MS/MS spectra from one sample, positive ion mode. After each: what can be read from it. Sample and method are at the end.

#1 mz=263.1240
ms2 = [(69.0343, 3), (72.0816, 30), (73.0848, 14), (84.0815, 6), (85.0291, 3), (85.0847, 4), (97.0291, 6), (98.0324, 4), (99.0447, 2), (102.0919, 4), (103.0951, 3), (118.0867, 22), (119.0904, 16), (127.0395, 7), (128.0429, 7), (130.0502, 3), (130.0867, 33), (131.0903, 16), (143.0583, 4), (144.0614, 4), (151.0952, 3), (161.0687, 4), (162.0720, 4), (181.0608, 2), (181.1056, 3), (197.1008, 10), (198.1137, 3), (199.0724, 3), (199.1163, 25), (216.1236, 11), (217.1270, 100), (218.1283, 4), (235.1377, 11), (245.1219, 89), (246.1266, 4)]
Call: Small ions: 130.0867 C6H12NO2+, 127.0395 C6H7O3+, 118.0867 C5H12NO2+, 97.0291 C5H5O2+, 84.0815 C5H10N+, 72.0816 C4H10N+. Formula: undetermined. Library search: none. RT 1.8 min.

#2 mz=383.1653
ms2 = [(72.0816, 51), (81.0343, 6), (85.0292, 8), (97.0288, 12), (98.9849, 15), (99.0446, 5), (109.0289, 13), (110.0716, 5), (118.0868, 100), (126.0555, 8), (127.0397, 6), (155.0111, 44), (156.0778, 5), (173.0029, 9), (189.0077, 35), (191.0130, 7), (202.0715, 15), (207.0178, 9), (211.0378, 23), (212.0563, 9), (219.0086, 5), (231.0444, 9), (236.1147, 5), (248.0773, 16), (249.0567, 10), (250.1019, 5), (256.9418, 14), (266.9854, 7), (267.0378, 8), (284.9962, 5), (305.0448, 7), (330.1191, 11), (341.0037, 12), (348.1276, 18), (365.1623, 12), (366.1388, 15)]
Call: Likely metal adduct ion. RT 1.8 min.

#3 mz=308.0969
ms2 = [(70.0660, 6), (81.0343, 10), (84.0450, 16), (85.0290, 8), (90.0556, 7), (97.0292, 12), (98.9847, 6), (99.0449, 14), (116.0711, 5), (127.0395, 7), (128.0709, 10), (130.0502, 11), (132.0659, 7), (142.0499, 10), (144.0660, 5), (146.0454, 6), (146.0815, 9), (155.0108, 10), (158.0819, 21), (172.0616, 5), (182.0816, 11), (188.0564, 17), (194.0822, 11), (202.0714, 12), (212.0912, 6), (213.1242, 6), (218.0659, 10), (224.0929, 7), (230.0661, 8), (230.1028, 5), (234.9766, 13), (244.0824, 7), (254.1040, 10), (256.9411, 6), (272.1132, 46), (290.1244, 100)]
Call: Small ions: 158.0819 C7H12NO3+, 142.0499 C6H8NO3+, 130.0502 C5H8NO3+, 128.0709 C6H10NO2+, 99.0449 C5H7O2+, 97.0292 C5H5O2+, 84.0450 C4H6NO+, 81.0343 C5H5O+. Commonly read as 84.0450 (glutamate or glutamine fragment), though other structures fit. Formula: undetermined. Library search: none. RT 1.8 min.

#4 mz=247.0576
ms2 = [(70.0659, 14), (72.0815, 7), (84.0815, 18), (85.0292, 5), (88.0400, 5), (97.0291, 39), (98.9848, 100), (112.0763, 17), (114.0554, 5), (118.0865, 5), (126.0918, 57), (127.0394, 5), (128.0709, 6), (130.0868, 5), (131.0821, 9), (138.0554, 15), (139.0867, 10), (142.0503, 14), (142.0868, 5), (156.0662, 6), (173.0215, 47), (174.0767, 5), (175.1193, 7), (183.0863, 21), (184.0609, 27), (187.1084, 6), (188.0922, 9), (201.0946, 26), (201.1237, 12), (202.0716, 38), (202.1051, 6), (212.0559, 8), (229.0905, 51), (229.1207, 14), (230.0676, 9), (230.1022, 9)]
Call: Small ions: 142.0503 C6H8NO3+, 128.0709 C6H10NO2+, 127.0394 C6H7O3+, 97.0291 C5H5O2+, 88.0400 C3H6NO2+. Formula: undetermined. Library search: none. RT 1.8 min.

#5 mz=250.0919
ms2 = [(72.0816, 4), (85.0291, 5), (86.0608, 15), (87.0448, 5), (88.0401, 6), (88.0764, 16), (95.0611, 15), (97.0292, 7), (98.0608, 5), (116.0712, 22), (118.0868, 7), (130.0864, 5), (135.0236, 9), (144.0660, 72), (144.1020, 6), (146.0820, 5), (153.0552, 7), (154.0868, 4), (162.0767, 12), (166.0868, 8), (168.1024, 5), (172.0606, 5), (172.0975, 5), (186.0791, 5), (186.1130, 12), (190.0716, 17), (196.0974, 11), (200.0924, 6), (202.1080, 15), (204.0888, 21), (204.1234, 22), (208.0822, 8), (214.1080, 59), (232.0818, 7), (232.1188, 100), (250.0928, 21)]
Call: Precursor loses C2H4O2 to 190.0716. Fragments: 190.0716 C7H12NO5+, 144.0660 C6H10NO3+, 116.0712 C5H10NO2+. The ion is C9H16NO7+. RT 1.8 min.

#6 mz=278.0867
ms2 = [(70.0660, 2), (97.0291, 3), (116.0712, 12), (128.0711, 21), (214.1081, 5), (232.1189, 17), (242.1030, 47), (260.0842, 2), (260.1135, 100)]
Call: Fragments: 128.0711 C6H10NO2+, 116.0712 C5H10NO2+. Tentative composition C10H16NO8+. Some main peaks are unassigned, so the spectrum may be mixed. RT 1.8 min.

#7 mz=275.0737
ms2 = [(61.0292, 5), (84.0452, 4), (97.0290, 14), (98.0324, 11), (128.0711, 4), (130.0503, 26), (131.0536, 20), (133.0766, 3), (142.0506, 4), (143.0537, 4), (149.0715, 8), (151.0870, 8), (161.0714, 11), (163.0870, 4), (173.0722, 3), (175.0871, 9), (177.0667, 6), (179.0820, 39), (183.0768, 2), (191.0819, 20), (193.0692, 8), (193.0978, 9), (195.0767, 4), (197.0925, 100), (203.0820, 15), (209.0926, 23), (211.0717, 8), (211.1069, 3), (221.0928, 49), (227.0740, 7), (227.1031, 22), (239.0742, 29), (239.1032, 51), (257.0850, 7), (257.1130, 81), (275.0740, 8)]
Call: Reads as calcium adduct ion (CaC9H19N2O3S+). RT 1.8 min.

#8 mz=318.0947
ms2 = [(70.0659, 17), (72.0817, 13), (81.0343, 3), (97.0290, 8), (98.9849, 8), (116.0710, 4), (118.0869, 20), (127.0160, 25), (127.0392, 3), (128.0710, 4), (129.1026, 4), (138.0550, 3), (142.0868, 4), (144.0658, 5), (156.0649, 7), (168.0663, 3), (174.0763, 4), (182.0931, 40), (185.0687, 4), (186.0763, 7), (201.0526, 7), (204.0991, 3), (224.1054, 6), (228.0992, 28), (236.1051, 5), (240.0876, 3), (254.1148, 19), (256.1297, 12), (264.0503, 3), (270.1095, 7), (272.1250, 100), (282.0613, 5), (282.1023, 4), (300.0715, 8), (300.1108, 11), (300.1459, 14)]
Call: Tentative composition C11H21KNO7+. Another ion of the same compound would help confirm this. RT 1.8 min.

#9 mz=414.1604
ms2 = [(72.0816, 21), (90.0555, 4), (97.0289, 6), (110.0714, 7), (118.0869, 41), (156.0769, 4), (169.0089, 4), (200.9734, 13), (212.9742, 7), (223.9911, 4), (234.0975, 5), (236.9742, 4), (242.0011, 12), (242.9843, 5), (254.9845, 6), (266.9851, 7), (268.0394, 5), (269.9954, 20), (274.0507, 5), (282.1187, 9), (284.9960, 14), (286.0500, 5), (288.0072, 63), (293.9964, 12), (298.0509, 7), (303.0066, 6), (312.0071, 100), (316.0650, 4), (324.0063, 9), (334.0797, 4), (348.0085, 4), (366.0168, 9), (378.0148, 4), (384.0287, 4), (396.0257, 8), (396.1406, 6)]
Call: Small ions: 118.0869 C5H12NO2+, 110.0714 C5H8N3+, 97.0289 C5H5O2+, 72.0816 C4H10N+. Formula: undetermined. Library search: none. RT 1.8 min.

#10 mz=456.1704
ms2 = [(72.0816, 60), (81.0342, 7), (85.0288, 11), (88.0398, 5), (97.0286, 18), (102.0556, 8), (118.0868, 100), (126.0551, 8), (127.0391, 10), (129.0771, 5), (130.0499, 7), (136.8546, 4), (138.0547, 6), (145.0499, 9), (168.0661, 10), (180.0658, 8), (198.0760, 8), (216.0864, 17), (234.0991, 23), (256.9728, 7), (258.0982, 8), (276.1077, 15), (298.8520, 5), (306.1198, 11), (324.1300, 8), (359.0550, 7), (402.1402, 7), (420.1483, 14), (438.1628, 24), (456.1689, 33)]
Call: Precursor loses H2O to 438.1628, C6H12O6 to 276.1077. C17H30NO13+; most likely C17H29NO13 as [M+H]+. No structure assigned. RT 1.8 min.

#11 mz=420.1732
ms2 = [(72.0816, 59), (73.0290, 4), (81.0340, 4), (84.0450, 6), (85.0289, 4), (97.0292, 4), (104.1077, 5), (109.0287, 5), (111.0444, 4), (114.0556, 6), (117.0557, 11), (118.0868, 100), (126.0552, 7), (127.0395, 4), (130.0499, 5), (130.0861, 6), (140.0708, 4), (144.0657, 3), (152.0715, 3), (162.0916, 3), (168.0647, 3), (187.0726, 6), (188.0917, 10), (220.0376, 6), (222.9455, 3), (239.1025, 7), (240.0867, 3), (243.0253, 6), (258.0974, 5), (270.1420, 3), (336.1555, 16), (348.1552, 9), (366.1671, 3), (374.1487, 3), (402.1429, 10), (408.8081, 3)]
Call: Small ions: 126.0552 C6H8NO2+, 118.0868 C5H12NO2+, 117.0557 C5H9O3+, 114.0556 C5H8NO2+, 109.0287 C6H5O2+, 104.1077 C5H14NO+, 84.0450 C4H6NO+, 72.0816 C4H10N+. Formula: undetermined. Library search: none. RT 1.8 min.

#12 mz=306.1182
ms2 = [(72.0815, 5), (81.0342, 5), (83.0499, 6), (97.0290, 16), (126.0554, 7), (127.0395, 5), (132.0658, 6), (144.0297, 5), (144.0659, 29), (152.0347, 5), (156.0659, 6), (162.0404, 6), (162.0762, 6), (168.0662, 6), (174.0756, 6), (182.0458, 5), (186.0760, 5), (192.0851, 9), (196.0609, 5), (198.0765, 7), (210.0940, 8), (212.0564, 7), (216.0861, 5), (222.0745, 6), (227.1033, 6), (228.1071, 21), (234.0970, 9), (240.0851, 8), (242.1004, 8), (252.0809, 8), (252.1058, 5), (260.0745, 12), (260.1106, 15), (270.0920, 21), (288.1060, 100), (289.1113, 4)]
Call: Precursor loses C6H10O5 to 144.0659. Peaks explained: 144.0659 C6H10NO3+, 97.0290 C5H5O2+. Tentative composition C12H20NO8+. RT 1.8 min.

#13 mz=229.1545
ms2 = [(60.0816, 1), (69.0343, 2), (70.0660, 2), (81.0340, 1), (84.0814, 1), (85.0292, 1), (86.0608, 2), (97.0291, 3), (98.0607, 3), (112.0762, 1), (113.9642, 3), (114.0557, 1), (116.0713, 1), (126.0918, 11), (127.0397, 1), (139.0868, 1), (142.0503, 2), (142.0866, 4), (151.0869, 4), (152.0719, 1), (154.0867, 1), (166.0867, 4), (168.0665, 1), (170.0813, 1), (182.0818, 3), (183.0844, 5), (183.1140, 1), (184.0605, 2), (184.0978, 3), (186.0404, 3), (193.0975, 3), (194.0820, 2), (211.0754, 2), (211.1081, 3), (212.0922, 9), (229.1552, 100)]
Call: Precursor loses C2H7N to 184.0978, C3H9N to 170.0813. [M]+ of C11H21N2O3; best candidate, uncertain: Tmap, CC(C(=O)N1CCCC1C(=O)[O-])[N+](C)(C)C. This spectrum alone may not be enough to confirm it. RT 1.8 min.
Chance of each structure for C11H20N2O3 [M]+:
  Tmap, CC(C(=O)N1CCCC1C(=O)[O-])[N+](C)(C)C 54%
  not listed 46%

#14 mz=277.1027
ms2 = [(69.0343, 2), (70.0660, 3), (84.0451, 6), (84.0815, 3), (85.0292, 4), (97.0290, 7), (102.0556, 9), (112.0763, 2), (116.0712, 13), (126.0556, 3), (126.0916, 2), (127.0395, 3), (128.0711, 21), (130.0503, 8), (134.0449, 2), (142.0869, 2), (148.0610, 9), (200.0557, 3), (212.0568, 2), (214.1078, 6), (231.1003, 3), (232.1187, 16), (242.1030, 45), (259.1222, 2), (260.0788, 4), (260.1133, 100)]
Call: Fragments: 148.0610 C5H10NO4+, 130.0503 C5H8NO3+, 128.0711 C6H10NO2+, 116.0712 C5H10NO2+, 102.0556 C4H8NO2+, 97.0290 C5H5O2+. Tentative composition C10H17N2O7+. Some main peaks are unassigned, so the spectrum may be mixed. RT 1.8 min.

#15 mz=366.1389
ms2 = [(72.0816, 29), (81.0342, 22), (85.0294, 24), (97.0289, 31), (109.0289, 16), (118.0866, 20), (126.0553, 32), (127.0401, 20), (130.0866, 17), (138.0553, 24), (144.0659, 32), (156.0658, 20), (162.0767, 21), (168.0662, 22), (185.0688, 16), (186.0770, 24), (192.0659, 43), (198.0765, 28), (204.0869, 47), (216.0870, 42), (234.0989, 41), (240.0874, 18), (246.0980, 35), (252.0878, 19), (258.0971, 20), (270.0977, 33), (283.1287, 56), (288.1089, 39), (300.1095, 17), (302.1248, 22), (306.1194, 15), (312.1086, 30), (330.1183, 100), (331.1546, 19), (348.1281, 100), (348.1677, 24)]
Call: Precursor loses 2 H2O to 330.1183, 3 H2O to 312.1086, C5H8O4 to 234.0989, C6H10O5 to 204.0869. Small ions: 168.0662 C8H10NO3+, 144.0659 C6H10NO3+, 138.0553 C7H8NO2+, 126.0553 C6H8NO2+, 97.0289 C5H5O2+, 85.0294 C4H5O2+, 81.0342 C5H5O+, 72.0816 C4H10N+. Formula: undetermined. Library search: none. RT 1.8 min.

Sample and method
Source given for the study: cereal vinegar sediment (food)
Acquired on: Q Exactive HF-X
Study design: Untargeted LC-MS/MS profiling of the metabolite composition of cereal vinegar sediment, a precipitate from traditional grain vinegar. Runs are replicate extracts of the same sediment in positive mode; the hepatoprotective mouse study is not part of these runs.
Preparation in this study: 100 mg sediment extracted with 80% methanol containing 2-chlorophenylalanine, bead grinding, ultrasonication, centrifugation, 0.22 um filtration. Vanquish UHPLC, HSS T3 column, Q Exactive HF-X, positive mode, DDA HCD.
Material: cereal vinegar sediment
Method: positive mode, HSS T3, Q Exactive HF-X
Extract: 80% methanol
Project: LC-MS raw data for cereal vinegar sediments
Keywords: cereal vinegar sediment, LC-MS
